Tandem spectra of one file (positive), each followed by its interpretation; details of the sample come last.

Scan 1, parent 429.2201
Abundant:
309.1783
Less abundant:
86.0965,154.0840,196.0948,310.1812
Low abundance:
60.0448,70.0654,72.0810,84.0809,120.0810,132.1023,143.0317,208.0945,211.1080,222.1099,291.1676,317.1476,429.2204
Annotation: Small ions: 86.0965 C5H12N+, 72.0810 C4H10N+, 70.0654 C4H8N+. Observed at 172 s.

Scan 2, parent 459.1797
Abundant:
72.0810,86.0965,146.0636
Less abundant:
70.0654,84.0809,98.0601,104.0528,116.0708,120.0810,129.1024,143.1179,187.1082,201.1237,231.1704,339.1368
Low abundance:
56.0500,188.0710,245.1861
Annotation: Tentative formulas, best first: C20H31N2O8S+, score 0.59. Under C20H31N2O8S+: assigned ions: 339.1368 C16H23N2O4S+, 245.1861 C12H25N2O3+, 231.1704 C11H23N2O3+, 201.1237 C9H17N2O3+, 188.0710 C11H10NO2+, 187.1082 C8H15N2O3+, 146.0636 C6H12NOS+, 143.1179 C7H15N2O+, 129.1024 C6H13N2O+, 120.0810 C8H10N+, 116.0708 C5H10NO2+, 104.0528 C4H10NS+, 98.0601 C5H8NO+, 86.0965 C5H12N+, 84.0809 C5H10N+, 72.0810 C4H10N+, 70.0654 C4H8N+, 56.0500 C3H6N+. Observed at 170 s.

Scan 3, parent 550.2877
Abundant:
70.0654 [C4H8N+],72.0810 [C4H10N+],86.0965 [C5H12N+]
Less abundant:
110.0716 [C5H8N3+],120.0809 [C8H10N+],129.1023 [C6H13N2O+],136.0764 [C8H10NO+],187.1079 [C8H15N2O3+],286.1394 [C12H20N3O5+],357.2123 [C16H29N4O5+]
Low abundance:
70.0291 [C3H4NO+],84.0811 [C5H10N+],91.8895,143.1181 [C7H15N2O+],171.1132 [C8H15N2O2+],172.0720 [C6H10N3O3+],215.1031 [C9H15N2O4+],272.1246 [C11H18N3O5+]
Annotation: Ion formula probably C26H40N5O8+. Another ion of the same compound would help confirm this. Observed at 171 s.

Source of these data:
Organism: Paraprevotella xylaniphila
Instrument: Q Exactive
Preparation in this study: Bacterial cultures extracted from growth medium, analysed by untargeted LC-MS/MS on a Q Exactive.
Run details: treatment: no bile acids (control); time: 72 h; strain: G000205165 | Paraprevotella xylaniphila DSM 19681; material: bacterial culture
Data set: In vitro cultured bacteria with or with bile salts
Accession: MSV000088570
